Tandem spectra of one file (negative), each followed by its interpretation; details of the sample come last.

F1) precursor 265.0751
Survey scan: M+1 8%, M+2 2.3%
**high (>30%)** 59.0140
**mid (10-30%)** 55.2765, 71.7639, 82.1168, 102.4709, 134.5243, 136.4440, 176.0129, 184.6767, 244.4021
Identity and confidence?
Ion formula C10H17O6S-; adduct and structure open. This scan alone may not settle the call. Much of the strong signal is not assigned to this ion. RT = 10.8 min Collision energy 77.

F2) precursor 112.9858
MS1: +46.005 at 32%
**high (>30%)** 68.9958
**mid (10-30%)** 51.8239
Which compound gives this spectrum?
[M-H]- of C2HF3O2, probably Trifluoroacetic acid, O=C(O)C(F)(F)F. Likely class: Carboxylic acids and derivatives. This scan alone may not settle the call. RT = 10.8 min Collision energy 77.
Ranked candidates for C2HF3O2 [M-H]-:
  Trifluoroacetic acid, O=C(O)C(F)(F)F, p=0.77
  other, p=0.23
Peaks:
  m/z 68.9958 CF3- loss of CO2

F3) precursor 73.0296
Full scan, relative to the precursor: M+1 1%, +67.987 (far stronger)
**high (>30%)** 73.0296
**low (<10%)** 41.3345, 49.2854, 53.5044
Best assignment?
Ion formula C3H5O2-; adduct and structure open. This scan alone may not settle the call. RT = 10.8 min Collision energy 77.

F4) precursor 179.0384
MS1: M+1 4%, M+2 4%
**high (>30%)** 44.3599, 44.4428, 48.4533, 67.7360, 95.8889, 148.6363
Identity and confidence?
Ion formula probably C6H11O4S-. This ion alone may not settle the call. Much of the strong signal is not assigned to this ion. RT = 10.8 min Collision energy 77.

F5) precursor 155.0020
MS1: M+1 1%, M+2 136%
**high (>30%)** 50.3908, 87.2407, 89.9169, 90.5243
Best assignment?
Ion formula probably C3H7O5S-. This scan alone may not settle the call. Much of the strong signal is not assigned to this ion. RT = 10.8 min Collision energy 77.

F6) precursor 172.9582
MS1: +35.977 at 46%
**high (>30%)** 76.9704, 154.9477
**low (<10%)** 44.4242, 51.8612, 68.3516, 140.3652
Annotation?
Likely inorganic or metal-containing ion. This scan alone may not settle the call. RT = 10.8 min Collision energy 77.

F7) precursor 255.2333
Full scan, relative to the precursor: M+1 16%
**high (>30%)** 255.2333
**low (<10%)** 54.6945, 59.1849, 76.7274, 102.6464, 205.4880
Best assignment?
Ion formula C16H31O2-; adduct and structure open. This scan alone may not settle the call. RT = 10.8 min Collision energy 77.

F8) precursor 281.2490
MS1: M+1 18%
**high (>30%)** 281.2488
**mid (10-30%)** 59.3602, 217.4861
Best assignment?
Ion formula C18H33O2-; adduct and structure open. This scan alone may not settle the call. RT = 10.8 min Collision energy 77.

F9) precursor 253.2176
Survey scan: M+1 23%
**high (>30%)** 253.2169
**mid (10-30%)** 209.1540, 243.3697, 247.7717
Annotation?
Ion formula C16H29O2-; adduct and structure open. This scan alone may not settle the call. RT = 10.8 min Collision energy 77.

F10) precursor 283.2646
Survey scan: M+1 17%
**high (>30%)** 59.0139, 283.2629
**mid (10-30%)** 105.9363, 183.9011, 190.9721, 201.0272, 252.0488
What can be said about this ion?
C18H35O2-; most likely C18H36O2 as [M-H]-. No structure assigned. RT = 10.8 min Collision energy 77.

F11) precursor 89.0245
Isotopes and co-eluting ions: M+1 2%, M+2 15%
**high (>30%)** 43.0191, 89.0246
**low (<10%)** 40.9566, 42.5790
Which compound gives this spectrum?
Ion formula C3H5O3-; adduct and structure open. This scan alone may not settle the call. RT = 10.8 min Collision energy 77.
Peaks:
  m/z 43.0191 C2H3O- loss of CH2O2
  m/z 89.0246 precursor

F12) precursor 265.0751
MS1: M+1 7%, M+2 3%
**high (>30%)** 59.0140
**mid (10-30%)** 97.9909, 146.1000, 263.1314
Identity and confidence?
C10H17O6S-; most likely C10H18O6S as [M-H]-. No structure assigned. This scan alone may not settle the call. RT = 10.8 min Collision energy 77.
Peaks:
  m/z 59.0140 C2H3O2-

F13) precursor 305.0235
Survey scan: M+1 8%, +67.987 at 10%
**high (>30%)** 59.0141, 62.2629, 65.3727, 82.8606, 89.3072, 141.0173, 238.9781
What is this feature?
Probably not a sample metabolite as such: salt cluster ion, C8H12O8Na3-. This scan alone may not settle the call. RT = 10.8 min Collision energy 77.

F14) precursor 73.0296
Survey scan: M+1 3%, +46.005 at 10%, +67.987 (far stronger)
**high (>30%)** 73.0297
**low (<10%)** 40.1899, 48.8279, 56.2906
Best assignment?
Ion formula C3H5O2-; adduct and structure open. This scan alone may not settle the call. RT = 10.8 min Collision energy 77.

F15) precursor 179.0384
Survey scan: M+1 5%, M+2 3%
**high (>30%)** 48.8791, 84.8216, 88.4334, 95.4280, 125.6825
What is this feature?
Ion formula probably C6H11O4S-. This ion alone may not settle the call. Much of the strong signal is not assigned to this ion. RT = 10.9 min Collision energy 77.

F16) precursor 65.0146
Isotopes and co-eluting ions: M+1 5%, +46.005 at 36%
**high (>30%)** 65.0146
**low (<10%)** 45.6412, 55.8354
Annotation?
Ion formula C3HN2-; adduct and structure open. This scan alone may not settle the call. RT = 10.9 min Collision energy 77.

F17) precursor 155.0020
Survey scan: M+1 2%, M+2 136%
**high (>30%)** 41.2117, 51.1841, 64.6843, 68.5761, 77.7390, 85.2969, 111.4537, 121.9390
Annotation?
Ion formula probably C3H7O5S-. This scan alone may not settle the call. Much of the strong signal is not assigned to this ion. RT = 10.9 min Collision energy 77.

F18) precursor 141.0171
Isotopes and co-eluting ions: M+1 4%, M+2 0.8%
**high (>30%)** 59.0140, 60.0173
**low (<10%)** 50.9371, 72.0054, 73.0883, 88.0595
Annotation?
Ion formula probably C4H6NaO4-. This ion alone may not settle the call. RT = 10.9 min Collision energy 77.
Peaks:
  m/z 59.0140 C2H3O2- loss of C2H3NaO2

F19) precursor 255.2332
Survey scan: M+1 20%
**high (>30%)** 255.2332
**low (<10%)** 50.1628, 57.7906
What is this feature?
Ion formula C16H31O2-; adduct and structure open. This scan alone may not settle the call. RT = 10.9 min Collision energy 77.

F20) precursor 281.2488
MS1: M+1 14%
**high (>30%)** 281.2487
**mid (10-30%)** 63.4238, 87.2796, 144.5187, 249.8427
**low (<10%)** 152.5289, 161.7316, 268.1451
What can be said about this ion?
Ion formula C18H33O2-; adduct and structure open. This scan alone may not settle the call. RT = 10.9 min Collision energy 77.

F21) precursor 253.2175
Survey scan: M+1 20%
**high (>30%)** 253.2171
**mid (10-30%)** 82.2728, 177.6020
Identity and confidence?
Ion formula C16H29O2-; adduct and structure open. This scan alone may not settle the call. RT = 10.9 min Collision energy 77.

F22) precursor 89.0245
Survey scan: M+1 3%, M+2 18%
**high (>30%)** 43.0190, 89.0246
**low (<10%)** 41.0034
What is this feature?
Ion formula C3H5O3-; adduct and structure open. RT = 10.9 min Collision energy 77.
Peaks:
  m/z 41.0034 C2HO- loss of CH4O2
  m/z 43.0190 C2H3O- loss of CH2O2
  m/z 89.0246 precursor

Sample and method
Sample origin: Escherichia coli
Instrument: Thermo Orbitrap Exploris 240
Preparation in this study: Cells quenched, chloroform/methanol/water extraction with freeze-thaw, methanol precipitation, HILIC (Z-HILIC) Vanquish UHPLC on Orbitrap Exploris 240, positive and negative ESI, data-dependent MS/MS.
Sample: material: bacterial cell pellet; time: 2 h; strain: clinical isolate; treatment: untreated growth control
Study: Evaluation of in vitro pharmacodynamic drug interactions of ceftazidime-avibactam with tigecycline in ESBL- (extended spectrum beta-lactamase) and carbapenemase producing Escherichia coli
